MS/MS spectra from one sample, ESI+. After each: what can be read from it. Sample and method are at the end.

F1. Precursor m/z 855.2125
855.2114 [100] precursor
447.1081 [1] C25H19O8+
431.0808 [2]
430.0812 [1]
429.0811 [2]
374.0892 [1]
373.0887 [2] C17H18NaO8+
372.0909 [2]
371.0905 [2]
361.0160 [3] C14H10NaO10+
360.0172 [3]
359.0185 [5]
358.0588 [2]
357.0575 [7] C16H14NaO8+
356.0601 [7]
355.0596 [9]
341.0059 [2]
301.0460 [2] C17H10NaO4+
300.0471 [2] C12H12O9+•
299.0474 [5]
286.9925 [1]
284.9929 [3] C3H9O15+
281.0341 [1] C5H13O13+
225.0213 [2] C4H10NaO9+
224.0447 [1]
223.0430 [3] C5H12NaO8+
149.0154 [1]
73.0034 [1]
Interpretation: Tentative composition C42H40NaO18+. A better scan would help confirm this. Confidence 0.86. RT 7.6 min.

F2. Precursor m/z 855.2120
855.2113 [100] precursor
431.0815 [2]
430.0831 [1]
429.0823 [2] C21H17O10+
374.0840 [1]
373.0877 [2]
372.0929 [2]
371.0905 [3]
361.0168 [3] C14H10NaO10+
360.0182 [3]
359.0179 [3]
358.0548 [2] C14H14O11+•
357.0569 [8] C16H14NaO8+
356.0591 [7]
355.0583 [9]
341.0078 [1]
301.0454 [2]
300.0475 [2] C12H12O9+•
299.0470 [5]
297.0676 [1]
286.9949 [1]
285.9943 [1]
284.9937 [3] C3H9O15+
281.0351 [2]
225.0235 [1] C6H9O9+
224.0432 [1]
223.0423 [3] C5H12NaO8+
149.0140 [1]
Interpretation: Tentative composition C42H40NaO18+. A better scan would help confirm this. Confidence 0.78. RT 7.6 min.

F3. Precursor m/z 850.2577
685.4374 [10]
445.1135 [8] C22H21O10+
431.0814 [5] C17H19O13+
430.0813 [9] C13H20NO15+
429.0815 [25] C21H17O10+
373.0802 [8]
372.0925 [10]
371.0907 [33] C23H15O5+
361.0164 [8]
360.0180 [12] C12H10NO12+
359.0177 [36]
357.0571 [20]
356.0589 [38] C11H16O13+•
355.0586 [100]
341.0080 [9]
301.0460 [7]
300.0491 [13]
299.0468 [40]
297.0676 [9]
285.9955 [5]
284.9940 [21] C3H9O15+
281.0360 [8] C5H13O13+
266.9816 [7]
239.0750 [4] C8H15O8+
225.0222 [11]
224.0442 [6]
223.0414 [22]
167.0282 [5]
Interpretation: Tentative composition C42H44NO18+. Another ion of the same compound would help confirm this. Confidence 0.78. RT 7.6 min.

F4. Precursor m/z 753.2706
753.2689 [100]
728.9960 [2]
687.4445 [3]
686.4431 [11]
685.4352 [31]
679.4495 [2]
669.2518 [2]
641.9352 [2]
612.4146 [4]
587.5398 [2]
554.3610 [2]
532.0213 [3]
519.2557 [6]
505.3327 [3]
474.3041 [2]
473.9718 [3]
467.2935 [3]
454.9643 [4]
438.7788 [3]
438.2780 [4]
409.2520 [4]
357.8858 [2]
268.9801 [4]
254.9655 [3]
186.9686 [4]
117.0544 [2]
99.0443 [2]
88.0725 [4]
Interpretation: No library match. No confident formula. RT 7.6 min.

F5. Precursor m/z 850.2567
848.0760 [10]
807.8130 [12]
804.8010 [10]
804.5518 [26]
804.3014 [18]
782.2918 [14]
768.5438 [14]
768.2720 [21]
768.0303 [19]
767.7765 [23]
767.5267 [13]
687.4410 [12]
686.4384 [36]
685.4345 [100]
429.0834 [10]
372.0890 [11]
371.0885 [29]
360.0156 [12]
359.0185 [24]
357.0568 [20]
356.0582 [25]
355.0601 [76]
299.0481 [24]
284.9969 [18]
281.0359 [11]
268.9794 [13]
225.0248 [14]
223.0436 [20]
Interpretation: Tentative composition C42H44NO18+. Another ion of the same compound would help confirm this. RT 7.7 min.

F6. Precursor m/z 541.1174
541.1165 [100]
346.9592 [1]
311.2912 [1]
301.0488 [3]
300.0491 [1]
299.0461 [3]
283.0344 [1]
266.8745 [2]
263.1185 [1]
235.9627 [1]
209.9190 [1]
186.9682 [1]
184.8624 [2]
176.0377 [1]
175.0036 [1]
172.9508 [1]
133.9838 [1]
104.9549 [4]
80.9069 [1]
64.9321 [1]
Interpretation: Reads as inorganic or metal-containing ion. A better scan would help confirm this. Confidence 0.78. RT 7.7 min.

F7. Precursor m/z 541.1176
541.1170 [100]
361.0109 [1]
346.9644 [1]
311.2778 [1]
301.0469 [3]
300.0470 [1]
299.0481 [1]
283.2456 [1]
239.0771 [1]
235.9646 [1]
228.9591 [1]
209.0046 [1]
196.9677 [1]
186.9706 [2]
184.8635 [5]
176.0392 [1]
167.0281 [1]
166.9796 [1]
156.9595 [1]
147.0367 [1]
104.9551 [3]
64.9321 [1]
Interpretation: Reads as inorganic or metal-containing ion. A better scan would help confirm this. Confidence 0.75. RT 7.7 min.

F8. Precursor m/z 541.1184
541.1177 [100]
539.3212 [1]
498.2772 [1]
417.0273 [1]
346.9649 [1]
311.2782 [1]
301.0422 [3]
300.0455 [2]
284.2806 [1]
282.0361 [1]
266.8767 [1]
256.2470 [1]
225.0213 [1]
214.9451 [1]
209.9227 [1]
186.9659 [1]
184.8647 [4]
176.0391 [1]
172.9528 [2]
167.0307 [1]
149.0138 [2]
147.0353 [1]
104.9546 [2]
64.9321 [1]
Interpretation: Reads as inorganic or metal-containing ion. A better scan would help confirm this. Confidence 0.78. RT 7.8 min.

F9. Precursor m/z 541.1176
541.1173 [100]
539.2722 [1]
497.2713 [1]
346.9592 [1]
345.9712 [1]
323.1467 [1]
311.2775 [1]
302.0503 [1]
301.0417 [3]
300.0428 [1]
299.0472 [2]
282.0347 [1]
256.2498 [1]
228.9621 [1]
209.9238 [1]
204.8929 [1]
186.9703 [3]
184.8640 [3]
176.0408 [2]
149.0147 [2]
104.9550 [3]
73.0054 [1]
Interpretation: Reads as inorganic or metal-containing ion. A better scan would help confirm this. Confidence 0.76. RT 7.8 min.

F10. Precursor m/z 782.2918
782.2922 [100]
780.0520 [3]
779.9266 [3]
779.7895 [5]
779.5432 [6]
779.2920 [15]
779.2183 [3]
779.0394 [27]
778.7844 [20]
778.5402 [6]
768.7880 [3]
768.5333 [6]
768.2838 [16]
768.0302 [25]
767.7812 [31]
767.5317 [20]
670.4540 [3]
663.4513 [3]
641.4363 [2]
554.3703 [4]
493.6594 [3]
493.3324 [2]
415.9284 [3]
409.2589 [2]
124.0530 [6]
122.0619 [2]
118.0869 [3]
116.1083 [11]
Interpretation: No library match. No confident formula. RT 8.3 min.

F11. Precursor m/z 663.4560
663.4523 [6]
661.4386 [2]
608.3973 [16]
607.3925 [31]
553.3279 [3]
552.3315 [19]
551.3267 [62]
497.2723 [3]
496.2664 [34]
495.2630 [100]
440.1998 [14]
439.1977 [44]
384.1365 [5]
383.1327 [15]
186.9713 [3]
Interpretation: Tentative composition C42H64O4P+. This spectrum alone may not be enough to confirm it. RT 8.4 min.

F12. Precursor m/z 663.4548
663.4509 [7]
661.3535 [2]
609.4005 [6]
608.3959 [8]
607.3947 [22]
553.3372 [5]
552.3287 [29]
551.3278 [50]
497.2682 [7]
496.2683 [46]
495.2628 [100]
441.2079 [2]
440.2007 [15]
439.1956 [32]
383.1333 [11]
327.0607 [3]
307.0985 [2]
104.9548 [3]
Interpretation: Tentative composition C42H64O4P+. This spectrum alone may not be enough to confirm it. RT 8.4 min.

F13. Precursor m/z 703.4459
701.4186 [6]
700.5797 [8]
663.4544 [62]
608.3937 [11]
607.3925 [87] C38H56O4P+ (loss of C4H9NaO)
552.3282 [10]
551.3240 [75] C32H49NaO4P+
496.2639 [11]
495.2588 [100]
439.1916 [27]
228.9674 [5]
104.9564 [5]
Interpretation: Tentative composition C42H65NaO5P+. Confidence 0.87. RT 8.4 min.

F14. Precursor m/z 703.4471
699.5804 [7]
664.4586 [8]
663.4512 [62]
607.3893 [81]
552.3289 [9]
551.3253 [98] C32H49NaO4P+
496.2597 [8]
495.2611 [100] C28H41NaO4P+
439.1978 [27]
383.1302 [6]
104.9551 [6]
Interpretation: Tentative composition C42H65NaO5P+. Confidence 0.87. RT 8.4 min.

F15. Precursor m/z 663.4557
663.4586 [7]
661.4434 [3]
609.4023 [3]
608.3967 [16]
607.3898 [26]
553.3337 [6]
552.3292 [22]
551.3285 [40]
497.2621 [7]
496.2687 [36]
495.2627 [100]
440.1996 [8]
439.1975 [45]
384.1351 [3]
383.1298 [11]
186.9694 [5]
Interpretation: Tentative composition C42H64O4P+. This spectrum alone may not be enough to confirm it. RT 8.5 min.

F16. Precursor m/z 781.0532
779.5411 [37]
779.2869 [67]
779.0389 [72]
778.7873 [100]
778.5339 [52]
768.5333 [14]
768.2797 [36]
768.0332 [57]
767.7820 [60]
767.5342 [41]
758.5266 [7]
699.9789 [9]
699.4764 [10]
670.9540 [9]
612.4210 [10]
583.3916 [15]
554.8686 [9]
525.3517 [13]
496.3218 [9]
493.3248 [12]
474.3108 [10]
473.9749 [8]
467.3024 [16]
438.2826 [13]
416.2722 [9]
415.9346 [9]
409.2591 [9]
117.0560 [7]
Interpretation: Tentative composition C34H21O22+. A better scan would help confirm this. Much of the strong signal is not assigned to this ion. RT 8.9 min.

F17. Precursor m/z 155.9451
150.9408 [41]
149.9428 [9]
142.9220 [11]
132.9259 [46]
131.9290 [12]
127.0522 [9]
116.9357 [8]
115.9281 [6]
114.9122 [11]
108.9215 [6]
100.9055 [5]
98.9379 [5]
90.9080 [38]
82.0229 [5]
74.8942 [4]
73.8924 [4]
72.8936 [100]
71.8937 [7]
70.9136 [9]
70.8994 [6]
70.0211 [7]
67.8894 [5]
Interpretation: Reads as inorganic or metal-containing ion. Confidence 0.80. RT 9.5 min.

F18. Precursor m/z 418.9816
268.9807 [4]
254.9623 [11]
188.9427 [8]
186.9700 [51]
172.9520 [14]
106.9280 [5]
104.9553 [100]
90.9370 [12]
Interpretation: Reads as inorganic or metal-containing ion. Confidence 0.80. RT 9.5 min.

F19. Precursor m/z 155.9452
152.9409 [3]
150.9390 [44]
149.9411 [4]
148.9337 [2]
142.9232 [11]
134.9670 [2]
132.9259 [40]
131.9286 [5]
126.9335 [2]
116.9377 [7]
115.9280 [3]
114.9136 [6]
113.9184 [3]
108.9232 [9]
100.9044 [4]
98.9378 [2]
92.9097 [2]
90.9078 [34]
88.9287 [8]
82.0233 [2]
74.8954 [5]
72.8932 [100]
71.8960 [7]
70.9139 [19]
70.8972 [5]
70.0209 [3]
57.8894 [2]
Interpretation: Reads as inorganic or metal-containing ion. Confidence 0.80. RT 9.5 min.

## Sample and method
Acquired on: impact HD
Run details: run type: blank
Project: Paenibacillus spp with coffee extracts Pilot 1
Keywords: Paenibacillus, Coffee
Accession: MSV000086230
